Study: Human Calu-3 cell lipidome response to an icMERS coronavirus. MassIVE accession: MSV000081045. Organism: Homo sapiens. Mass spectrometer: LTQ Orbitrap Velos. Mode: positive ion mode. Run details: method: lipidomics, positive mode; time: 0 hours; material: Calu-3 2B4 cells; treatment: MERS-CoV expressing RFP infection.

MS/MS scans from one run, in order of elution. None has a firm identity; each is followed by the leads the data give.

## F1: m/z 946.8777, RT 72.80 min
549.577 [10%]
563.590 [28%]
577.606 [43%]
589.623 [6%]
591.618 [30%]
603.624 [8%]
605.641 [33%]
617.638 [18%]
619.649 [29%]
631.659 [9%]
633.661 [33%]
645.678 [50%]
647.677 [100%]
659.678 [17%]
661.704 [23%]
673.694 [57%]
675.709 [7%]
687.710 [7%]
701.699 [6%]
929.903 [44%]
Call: Tentative composition C60H116NO6+.

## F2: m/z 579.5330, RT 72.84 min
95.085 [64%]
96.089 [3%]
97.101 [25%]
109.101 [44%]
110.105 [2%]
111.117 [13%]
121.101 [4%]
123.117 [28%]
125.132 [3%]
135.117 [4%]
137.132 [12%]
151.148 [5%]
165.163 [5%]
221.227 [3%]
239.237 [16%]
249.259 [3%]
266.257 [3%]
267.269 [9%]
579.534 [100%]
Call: Tentative composition C37H71O4+.

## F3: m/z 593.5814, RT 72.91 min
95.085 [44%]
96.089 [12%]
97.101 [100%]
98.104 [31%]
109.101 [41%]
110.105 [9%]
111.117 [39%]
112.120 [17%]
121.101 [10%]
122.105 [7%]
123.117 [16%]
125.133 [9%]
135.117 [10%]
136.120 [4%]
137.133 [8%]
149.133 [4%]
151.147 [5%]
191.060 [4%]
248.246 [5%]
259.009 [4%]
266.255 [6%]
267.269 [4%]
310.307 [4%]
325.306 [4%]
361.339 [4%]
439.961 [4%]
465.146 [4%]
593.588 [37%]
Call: By mass alone: 109.101 C8H13+, 97.101 C7H13+, 95.085 C7H11+. No confident formula. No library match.

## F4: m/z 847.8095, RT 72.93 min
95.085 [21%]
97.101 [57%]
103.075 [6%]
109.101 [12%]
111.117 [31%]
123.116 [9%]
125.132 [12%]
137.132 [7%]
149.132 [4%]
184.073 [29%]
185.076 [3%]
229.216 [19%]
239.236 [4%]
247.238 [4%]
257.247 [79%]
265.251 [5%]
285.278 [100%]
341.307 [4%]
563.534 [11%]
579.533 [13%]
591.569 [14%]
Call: Peaks explained: 285.278 C18H37O2+, 257.247 C16H33O2+. Tentative composition C55H107O5+.

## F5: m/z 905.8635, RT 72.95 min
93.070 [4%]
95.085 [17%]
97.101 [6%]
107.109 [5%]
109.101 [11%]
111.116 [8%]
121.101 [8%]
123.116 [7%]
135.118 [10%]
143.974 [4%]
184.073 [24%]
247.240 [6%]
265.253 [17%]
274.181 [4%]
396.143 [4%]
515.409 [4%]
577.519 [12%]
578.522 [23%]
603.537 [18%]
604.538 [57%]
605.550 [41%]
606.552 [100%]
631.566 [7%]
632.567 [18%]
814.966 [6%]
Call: Tentative composition C57H113N2O5+. This ion alone may not settle the call.

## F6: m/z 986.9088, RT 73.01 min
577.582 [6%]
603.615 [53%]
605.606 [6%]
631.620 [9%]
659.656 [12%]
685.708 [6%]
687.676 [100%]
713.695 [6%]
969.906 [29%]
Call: The ion is C63H120NO6+. This scan alone may not settle the call.

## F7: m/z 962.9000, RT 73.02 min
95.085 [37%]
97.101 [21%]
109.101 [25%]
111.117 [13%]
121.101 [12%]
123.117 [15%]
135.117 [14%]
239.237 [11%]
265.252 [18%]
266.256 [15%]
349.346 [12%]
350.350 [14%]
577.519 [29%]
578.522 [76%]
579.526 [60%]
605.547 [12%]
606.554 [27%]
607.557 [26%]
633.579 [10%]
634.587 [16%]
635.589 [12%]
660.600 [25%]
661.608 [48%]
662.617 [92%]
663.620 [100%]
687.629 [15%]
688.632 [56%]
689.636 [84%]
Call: Tentative composition C61H118NO6+. What was isolated is the M+2 isotope of that ion.

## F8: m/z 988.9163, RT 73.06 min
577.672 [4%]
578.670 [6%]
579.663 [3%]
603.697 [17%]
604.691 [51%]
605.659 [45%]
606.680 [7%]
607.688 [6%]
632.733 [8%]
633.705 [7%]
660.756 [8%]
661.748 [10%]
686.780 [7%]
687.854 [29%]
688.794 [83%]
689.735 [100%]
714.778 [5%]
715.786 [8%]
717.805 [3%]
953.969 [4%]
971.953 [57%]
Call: Tentative composition C63H120NO6+. What was isolated is the M+2 isotope of that ion.

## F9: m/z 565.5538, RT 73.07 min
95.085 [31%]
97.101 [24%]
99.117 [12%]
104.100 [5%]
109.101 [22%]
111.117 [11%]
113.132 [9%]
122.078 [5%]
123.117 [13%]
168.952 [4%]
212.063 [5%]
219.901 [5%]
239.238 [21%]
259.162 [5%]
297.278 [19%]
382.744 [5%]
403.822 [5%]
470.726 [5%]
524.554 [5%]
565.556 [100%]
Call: Tentative formulas, best first: C37H73O3+ (66% of fragment height). If right, neutral C37H72O3, [M+H]+. If C37H73O3+: main product ions: 97.101 C7H13+, 95.085 C7H11+. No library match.

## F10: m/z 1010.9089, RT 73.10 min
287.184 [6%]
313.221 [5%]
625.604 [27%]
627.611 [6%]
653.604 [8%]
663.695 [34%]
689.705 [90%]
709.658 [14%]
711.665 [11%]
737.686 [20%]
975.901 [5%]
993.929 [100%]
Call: Tentative composition C65H120NO6+.

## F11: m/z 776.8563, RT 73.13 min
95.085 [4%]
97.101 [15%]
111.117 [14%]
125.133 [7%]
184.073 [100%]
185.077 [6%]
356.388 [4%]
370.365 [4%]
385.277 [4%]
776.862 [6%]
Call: By mass alone: 125.133 C9H17+, 111.117 C8H15+, 97.101 C7H13+. No confident formula. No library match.

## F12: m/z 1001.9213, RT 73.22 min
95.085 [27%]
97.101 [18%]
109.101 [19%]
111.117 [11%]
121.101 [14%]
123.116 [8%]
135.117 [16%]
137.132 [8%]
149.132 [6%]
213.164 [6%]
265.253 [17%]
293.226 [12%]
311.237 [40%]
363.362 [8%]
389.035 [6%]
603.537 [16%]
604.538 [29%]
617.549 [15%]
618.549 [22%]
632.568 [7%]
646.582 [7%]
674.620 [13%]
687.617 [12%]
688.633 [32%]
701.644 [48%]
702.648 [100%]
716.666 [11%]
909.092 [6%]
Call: By mass alone: 109.101 C8H13+, 97.101 C7H13+, 95.085 C7H11+. No confident formula. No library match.

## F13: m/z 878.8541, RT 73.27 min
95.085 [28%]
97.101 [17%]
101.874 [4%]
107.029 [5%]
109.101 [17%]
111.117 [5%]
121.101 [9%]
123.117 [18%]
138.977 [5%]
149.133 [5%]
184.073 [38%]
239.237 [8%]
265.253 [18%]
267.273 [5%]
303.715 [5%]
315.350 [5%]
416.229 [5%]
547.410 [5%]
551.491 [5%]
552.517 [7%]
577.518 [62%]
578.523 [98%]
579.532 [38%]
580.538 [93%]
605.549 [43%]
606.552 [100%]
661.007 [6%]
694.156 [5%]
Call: By mass alone: 123.117 C9H15+, 97.101 C7H13+, 95.085 C7H11+. No confident formula. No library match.

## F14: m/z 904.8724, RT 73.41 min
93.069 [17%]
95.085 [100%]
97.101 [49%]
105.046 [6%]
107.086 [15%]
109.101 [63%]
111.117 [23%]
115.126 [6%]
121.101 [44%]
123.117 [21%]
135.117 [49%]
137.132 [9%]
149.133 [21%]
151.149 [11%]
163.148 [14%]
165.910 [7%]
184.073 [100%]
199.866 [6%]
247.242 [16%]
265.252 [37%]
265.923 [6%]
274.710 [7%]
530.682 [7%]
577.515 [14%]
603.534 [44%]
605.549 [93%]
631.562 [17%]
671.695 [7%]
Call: By mass alone: 109.101 C8H13+, 97.101 C7H13+, 95.085 C7H11+. No confident formula. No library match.

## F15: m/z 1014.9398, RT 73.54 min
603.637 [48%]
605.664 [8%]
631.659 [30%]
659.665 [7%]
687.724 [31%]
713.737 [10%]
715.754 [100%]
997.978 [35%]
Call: The ion is C65H124NO6+. This scan alone may not settle the call. Confidence 0.97.

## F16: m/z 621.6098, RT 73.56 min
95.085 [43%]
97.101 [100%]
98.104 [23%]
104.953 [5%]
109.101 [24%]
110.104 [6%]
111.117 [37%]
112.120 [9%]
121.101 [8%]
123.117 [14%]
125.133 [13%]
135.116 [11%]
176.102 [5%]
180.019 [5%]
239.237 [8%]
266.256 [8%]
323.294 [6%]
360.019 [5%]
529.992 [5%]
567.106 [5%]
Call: By mass alone: 111.117 C8H15+, 97.101 C7H13+, 95.085 C7H11+. Tentative formulas, best first: C43H77N2+ (56% of fragment height). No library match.

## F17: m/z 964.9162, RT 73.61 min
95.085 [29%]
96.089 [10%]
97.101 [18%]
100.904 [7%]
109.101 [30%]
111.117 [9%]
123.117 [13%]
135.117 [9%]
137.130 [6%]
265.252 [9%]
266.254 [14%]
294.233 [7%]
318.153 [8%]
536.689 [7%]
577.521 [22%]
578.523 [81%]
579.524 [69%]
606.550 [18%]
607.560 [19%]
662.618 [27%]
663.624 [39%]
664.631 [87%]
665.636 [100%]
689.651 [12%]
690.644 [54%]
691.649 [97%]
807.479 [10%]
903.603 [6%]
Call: Tentative composition C61H120NO6+. What was isolated is the M+2 isotope of that ion.

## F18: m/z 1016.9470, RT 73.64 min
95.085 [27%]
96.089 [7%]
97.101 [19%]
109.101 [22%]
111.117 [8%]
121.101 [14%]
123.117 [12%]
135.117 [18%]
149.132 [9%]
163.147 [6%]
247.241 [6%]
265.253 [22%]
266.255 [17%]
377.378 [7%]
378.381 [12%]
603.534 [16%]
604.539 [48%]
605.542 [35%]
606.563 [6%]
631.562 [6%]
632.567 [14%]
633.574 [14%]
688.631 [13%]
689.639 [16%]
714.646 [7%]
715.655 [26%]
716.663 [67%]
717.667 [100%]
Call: Tentative composition C65H124NO6+. What was isolated is the M+2 isotope of that ion.

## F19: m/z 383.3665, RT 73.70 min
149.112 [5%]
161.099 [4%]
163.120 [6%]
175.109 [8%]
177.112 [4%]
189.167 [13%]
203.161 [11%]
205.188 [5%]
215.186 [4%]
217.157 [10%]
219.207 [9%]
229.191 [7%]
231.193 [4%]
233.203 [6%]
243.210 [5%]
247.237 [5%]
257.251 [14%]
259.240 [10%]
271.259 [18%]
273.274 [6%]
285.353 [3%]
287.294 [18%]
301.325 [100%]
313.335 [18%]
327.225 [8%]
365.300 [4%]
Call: The ion is C28H47+. This scan alone may not settle the call. Some main peaks are unassigned, so the spectrum may be mixed.
